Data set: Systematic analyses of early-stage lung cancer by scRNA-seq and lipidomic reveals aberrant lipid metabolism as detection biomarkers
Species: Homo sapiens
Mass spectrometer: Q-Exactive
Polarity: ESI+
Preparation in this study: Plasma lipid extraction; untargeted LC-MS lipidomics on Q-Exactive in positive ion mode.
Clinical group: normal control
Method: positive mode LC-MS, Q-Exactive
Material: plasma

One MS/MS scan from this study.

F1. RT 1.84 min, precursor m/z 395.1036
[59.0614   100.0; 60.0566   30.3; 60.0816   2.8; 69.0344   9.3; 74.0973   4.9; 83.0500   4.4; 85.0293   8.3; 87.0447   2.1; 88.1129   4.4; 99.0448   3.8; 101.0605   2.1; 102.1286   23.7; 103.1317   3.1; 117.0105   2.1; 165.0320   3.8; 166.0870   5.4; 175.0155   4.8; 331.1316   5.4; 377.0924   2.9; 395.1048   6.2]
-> [M+Na]+ of C19H20N2O4S; a weak lead is Hydroxypioglitazone, CC(O)c1ccc(CCOc2ccc(CC3SC(=O)NC3=O)cc2)nc1 or something close to it. This ion alone may not settle the call. (p = 0.57).
Peak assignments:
395.1048 C19H20N2NaO4S+ precursor
166.0870 C9H12NO2+
88.1129 C5H14N+
85.0293 C4H5O2+
83.0500 C5H7O+
74.0973 C4H12N+
69.0344 C4H5O+
59.0614 C2H7N2+
